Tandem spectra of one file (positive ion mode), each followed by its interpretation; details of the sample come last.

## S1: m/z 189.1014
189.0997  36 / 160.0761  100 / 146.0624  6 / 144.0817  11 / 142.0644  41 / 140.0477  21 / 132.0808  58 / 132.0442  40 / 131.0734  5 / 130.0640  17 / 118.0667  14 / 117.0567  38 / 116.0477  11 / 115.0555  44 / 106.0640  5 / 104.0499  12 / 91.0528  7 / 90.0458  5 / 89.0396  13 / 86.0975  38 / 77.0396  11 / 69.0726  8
[M+H]+ of C11H12N2O; a weak lead is spiro[1H-indole-3,3'-pyrrolidine]-2-one, O=C1Nc2ccccc2C12CCNC2 or something close to it. Elutes at 135 s.
Ranked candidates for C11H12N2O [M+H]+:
  spiro[1H-indole-3,3'-pyrrolidine]-2-one, O=C1Nc2ccccc2C12CCNC2, p=16%
  other, p=84%
Annotated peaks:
  77.0396 C6H5+ (C5H8N2O lost)
  89.0396 C7H5+ (C4H8N2O lost)
  104.0499 C7H6N+ (C4H7NO lost)
  106.0640 C7H8N+ (C4H5NO lost)
  115.0555 C9H7+ (C2H6N2O lost)
  130.0640 C9H8N+ (C2H5NO lost)
  132.0442 C8H6NO+ (C3H7N lost)
  132.0808 C9H10N+ (C2H3NO lost)
  142.0644 C10H8N+ (CH5NO lost)
  144.0817 C10H10N+ (CH3NO lost)
  160.0761 C10H10NO+ (CH3N lost)

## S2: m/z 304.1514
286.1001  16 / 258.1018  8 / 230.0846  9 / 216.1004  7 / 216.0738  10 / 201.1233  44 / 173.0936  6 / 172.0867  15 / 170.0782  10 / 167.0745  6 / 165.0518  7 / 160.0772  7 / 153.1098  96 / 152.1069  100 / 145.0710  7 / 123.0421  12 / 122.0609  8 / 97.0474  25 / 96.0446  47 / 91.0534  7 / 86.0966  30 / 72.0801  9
Low-mass fragments fit 122.0609 C7H8NO+, 86.0966 C5H12N+, 72.0801 C4H10N+. Commonly read as 86.0966 (leucine or isoleucine immonium), though other structures fit. Elutes at 135 s.

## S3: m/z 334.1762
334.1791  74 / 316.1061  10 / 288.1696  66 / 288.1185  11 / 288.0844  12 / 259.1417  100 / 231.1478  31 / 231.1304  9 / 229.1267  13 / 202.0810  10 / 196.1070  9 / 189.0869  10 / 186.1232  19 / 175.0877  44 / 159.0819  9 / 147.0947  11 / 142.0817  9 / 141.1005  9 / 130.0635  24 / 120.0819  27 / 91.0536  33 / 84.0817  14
Best ion formula, uncertain: C17H24N3O4+. Elutes at 135 s.
Annotated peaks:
  84.0817 C5H10N+
  91.0536 C7H7+
  120.0819 C8H10N+
  159.0819 C11H11O+ (C6H13N3O3 lost)
  175.0877 C10H11N2O+ (C7H13NO3 lost)
  186.1232 C8H16N3O2+ (C9H8O2 lost)
  189.0869 C7H13N2O4+ (C10H11N lost)
  196.1070 C9H14N3O2+ (C8H10O2 lost)
  202.0810 C7H12N3O4+ (C10H12 lost)
  231.1478 C14H19N2O+ (C3H5NO3 lost)
  288.1696 C16H22N3O2+ (CH2O2 lost)
  334.1791 C17H24N3O4+ (precursor)

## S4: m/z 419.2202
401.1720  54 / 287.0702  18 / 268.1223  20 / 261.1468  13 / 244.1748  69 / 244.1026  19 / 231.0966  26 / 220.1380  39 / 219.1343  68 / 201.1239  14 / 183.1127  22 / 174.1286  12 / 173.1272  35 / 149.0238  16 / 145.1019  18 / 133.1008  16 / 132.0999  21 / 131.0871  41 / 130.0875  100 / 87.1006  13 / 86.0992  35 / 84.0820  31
Low-mass fragments fit 145.1019 C11H13+, 133.1008 C10H13+, 130.0875 C6H12NO2+, 84.0820 C5H10N+. Commonly read as 84.0820 (lysine or pipecolate immonium), though other structures fit. Elutes at 135 s.

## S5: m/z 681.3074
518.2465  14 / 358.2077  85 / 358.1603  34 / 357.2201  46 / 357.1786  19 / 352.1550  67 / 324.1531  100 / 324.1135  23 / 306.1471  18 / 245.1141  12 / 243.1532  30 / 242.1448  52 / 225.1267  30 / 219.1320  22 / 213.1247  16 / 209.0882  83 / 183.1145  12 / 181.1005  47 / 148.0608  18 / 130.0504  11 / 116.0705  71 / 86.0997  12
Low-mass fragments fit 130.0504 C5H8NO3+, 116.0705 C5H10NO2+. Elutes at 135 s.

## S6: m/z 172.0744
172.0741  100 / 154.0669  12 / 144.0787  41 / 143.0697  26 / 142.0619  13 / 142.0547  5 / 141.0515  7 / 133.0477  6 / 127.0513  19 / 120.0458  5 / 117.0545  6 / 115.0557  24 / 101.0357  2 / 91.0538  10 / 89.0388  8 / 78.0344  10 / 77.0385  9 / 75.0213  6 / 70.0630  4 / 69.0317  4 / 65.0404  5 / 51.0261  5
Low-mass fragments fit 117.0545 C5H9O3+, 89.0388 C7H5+, 78.0344 C5H4N+, 77.0385 C6H5+. Elutes at 136 s.

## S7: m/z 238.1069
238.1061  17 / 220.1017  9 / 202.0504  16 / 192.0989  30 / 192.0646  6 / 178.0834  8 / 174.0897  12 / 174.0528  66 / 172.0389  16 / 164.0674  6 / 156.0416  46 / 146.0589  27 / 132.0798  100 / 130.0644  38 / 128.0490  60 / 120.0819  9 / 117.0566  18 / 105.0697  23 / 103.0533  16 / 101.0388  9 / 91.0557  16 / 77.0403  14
C12H16NO4+; most likely C12H15NO4 as [M+H]+. No structure assigned. Elutes at 136 s.
Annotated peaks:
  101.0388 C8H5+ (C4H11NO4 lost)
  103.0533 C8H7+ (C4H9NO4 lost)
  105.0697 C8H9+ (C4H7NO4 lost)
  120.0819 C8H10N+ (C4H6O4 lost)
  128.0490 C9H6N+ (C3H10O4 lost)
  130.0644 C9H8N+ (C3H8O4 lost)
  132.0798 C9H10N+ (C3H6O4 lost)
  146.0589 C9H8NO+ (C3H8O3 lost)
  172.0389 C10H6NO2+ (C2H10O2 lost)
  192.0646 C10H10NO3+ (C2H6O lost)
  238.1061 C12H16NO4+ (precursor)

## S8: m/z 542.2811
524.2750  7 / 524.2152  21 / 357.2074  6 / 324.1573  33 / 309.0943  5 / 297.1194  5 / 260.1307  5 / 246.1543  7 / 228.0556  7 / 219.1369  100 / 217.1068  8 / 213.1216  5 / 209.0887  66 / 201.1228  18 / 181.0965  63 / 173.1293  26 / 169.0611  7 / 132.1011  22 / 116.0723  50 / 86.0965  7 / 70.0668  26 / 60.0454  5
Low-mass fragments fit 86.0965 C5H12N+, 60.0454 C2H6NO+. Elutes at 136 s.

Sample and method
Source given for the study: vinegar
MS platform: Agilent 5977B,  TripleTOF5600
This injection: material: commercial vinegar
Study: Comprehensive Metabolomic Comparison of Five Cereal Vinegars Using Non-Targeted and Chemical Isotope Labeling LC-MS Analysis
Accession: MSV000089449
